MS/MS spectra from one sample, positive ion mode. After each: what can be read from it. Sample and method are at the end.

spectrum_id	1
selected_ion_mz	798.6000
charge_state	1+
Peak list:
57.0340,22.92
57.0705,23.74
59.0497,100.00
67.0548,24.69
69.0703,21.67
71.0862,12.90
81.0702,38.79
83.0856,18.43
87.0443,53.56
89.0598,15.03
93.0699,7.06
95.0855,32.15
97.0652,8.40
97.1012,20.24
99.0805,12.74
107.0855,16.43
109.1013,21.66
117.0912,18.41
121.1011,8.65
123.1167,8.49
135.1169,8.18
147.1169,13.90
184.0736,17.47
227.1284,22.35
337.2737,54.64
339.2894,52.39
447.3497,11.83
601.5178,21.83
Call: Tentative composition C45H85NO8P+. Likely class: Glycerophospholipids. It comes off at 7.2 min.
Annotated peaks: m/z 57.0340 C3H5O+ | m/z 57.0705 C4H9+ | m/z 59.0497 C3H7O+ | m/z 67.0548 C5H7+ | m/z 69.0703 C5H9+ | m/z 71.0862 C5H11+ | m/z 81.0702 C6H9+ | m/z 83.0856 C6H11+ | m/z 87.0443 C4H7O2+ | m/z 93.0699 C7H9+ | m/z 95.0855 C7H11+ | m/z 97.0652 C6H9O+ | m/z 97.1012 C7H13+ | m/z 99.0805 C6H11O+ | m/z 107.0855 C8H11+ | m/z 109.1013 C8H13+ | m/z 117.0912 C6H13O2+ | m/z 123.1167 C9H15+ | m/z 135.1169 C10H15+ | m/z 147.1169 C11H15+ | m/z 184.0736 C5H15NO4P+ | m/z 227.1284 C12H19O4+ | m/z 337.2737 C21H37O3+ | m/z 339.2894 C21H39O3+ | m/z 447.3497 C28H47O4+ | m/z 601.5178 C39H69O4+

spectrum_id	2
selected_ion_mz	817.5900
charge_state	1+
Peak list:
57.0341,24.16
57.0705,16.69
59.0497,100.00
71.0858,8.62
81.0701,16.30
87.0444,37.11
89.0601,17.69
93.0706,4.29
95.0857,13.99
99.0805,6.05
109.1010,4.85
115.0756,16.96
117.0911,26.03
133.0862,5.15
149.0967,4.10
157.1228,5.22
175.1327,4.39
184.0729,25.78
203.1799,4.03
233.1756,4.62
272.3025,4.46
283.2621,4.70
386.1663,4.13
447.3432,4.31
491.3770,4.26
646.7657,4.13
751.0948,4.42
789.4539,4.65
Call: Small ions: 157.1228 C9H17O2+, 95.0857 C7H11+, 89.0601 C4H9O2+, 87.0444 C4H7O2+, 81.0701 C6H9+, 71.0858 C5H11+, 59.0497 C3H7O+, 57.0705 C4H9+, 57.0341 C3H5O+. It comes off at 7.3 min.

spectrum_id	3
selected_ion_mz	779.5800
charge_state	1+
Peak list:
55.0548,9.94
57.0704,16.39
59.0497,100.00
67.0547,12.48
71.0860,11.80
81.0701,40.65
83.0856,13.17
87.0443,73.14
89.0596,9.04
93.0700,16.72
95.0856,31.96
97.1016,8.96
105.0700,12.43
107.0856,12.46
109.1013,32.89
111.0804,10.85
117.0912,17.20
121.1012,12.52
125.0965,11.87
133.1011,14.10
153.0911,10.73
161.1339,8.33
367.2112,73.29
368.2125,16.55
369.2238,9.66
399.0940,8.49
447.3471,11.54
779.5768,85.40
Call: Small ions: 133.1011 C10H13+, 125.0965 C8H13O+, 109.1013 C8H13+, 107.0856 C8H11+, 105.0700 C8H9+, 97.1016 C7H13+, 95.0856 C7H11+, 93.0700 C7H9+, 89.0596 C4H9O2+, 87.0443 C4H7O2+, 83.0856 C6H11+, 81.0701 C6H9+, 71.0860 C5H11+, 67.0547 C5H7+, 59.0497 C3H7O+, 57.0704 C4H9+, 55.0548 C4H7+. It comes off at 7.4 min.

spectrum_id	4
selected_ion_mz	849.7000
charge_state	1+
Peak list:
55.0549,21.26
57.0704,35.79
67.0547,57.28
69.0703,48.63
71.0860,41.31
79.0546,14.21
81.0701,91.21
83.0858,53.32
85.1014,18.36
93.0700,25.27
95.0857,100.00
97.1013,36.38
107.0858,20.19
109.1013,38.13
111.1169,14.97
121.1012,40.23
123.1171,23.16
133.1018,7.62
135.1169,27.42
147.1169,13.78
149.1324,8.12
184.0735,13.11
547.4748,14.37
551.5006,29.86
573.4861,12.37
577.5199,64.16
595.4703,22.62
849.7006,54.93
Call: Tentative composition C53H94NaO6+. It comes off at 7.4 min.
Annotated peaks: m/z 55.0549 C4H7+ | m/z 57.0704 C4H9+ | m/z 67.0547 C5H7+ | m/z 69.0703 C5H9+ | m/z 71.0860 C5H11+ | m/z 79.0546 C6H7+ | m/z 81.0701 C6H9+ | m/z 83.0858 C6H11+ | m/z 85.1014 C6H13+ | m/z 93.0700 C7H9+ | m/z 95.0857 C7H11+ | m/z 97.1013 C7H13+ | m/z 107.0858 C8H11+ | m/z 109.1013 C8H13+ | m/z 111.1169 C8H15+ | m/z 123.1171 C9H15+ | m/z 133.1018 C10H13+ | m/z 135.1169 C10H15+ | m/z 147.1169 C11H15+ | m/z 149.1324 C11H17+ | m/z 184.0735 C9H12O4+• | m/z 547.4748 C35H63O4+ | m/z 849.7006 C53H94NaO6+ (precursor)

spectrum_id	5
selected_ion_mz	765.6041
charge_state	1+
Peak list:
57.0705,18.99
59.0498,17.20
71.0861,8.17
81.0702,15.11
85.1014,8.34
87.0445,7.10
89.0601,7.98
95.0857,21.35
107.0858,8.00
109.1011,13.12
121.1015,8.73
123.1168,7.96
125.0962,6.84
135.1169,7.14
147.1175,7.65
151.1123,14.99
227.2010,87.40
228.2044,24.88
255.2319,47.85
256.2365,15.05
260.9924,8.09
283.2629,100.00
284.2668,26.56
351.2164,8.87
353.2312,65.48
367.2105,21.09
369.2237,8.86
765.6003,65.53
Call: Small ions: 151.1123 C10H15O+, 147.1175 C11H15+, 135.1169 C10H15+, 123.1168 C9H15+, 109.1011 C8H13+, 107.0858 C8H11+, 95.0857 C7H11+, 89.0601 C4H9O2+, 87.0445 C4H7O2+, 85.1014 C6H13+, 81.0702 C6H9+, 71.0861 C5H11+, 59.0498 C3H7O+, 57.0705 C4H9+. It comes off at 7.5 min.

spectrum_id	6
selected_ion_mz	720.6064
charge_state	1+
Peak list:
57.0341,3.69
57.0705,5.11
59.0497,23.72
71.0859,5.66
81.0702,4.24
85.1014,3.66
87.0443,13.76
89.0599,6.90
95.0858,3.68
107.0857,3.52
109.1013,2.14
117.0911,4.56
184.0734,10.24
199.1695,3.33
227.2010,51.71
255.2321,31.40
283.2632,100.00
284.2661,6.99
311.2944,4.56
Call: Small ions: 89.0599 C4H9O2+, 87.0443 C4H7O2+, 71.0859 C5H11+, 59.0497 C3H7O+, 57.0705 C4H9+. Tentative formulas, best first: C44H83NO4P+ 0.11. It comes off at 7.6 min.

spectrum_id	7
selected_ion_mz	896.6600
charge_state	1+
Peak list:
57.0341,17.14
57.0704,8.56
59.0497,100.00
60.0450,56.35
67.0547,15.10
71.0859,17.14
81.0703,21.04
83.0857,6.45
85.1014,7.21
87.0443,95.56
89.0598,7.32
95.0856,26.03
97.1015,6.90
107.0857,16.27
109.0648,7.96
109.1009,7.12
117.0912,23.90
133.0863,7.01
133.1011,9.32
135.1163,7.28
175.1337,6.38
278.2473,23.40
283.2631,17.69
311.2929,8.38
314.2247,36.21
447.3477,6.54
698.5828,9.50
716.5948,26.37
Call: Losses from the precursor: C6H12O6 to 716.5948. Small ions: 135.1163 C10H15+, 133.1011 C10H13+, 133.0863 C6H13O3+, 109.1009 C8H13+, 107.0857 C8H11+, 97.1015 C7H13+, 95.0856 C7H11+, 89.0598 C4H9O2+, 87.0443 C4H7O2+, 85.1014 C6H13+, 83.0857 C6H11+, 81.0703 C6H9+, 71.0859 C5H11+, 67.0547 C5H7+, 60.0450 C2H6NO+, 59.0497 C3H7O+, 57.0704 C4H9+, 57.0341 C3H5O+. It comes off at 7.6 min.

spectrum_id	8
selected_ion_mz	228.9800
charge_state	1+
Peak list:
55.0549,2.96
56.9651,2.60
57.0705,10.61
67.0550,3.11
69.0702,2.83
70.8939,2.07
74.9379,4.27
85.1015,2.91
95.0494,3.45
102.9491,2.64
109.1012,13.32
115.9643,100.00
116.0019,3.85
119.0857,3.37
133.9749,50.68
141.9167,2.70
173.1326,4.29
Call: Unknown. It comes off at 8.7 min.

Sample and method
Source: Homo sapiens
Acquired on: Q Exactive
Preparation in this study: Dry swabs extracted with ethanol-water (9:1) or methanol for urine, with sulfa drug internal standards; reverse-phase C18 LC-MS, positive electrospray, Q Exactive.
Method: C18 positive ESI, Q Exactive
Material: oral cavity
Clinical group: healthy
Extract: ethanol-water (9:1)
Study: Amerindians UrbanizationGradient
Keywords: feces, urine, skin, urban
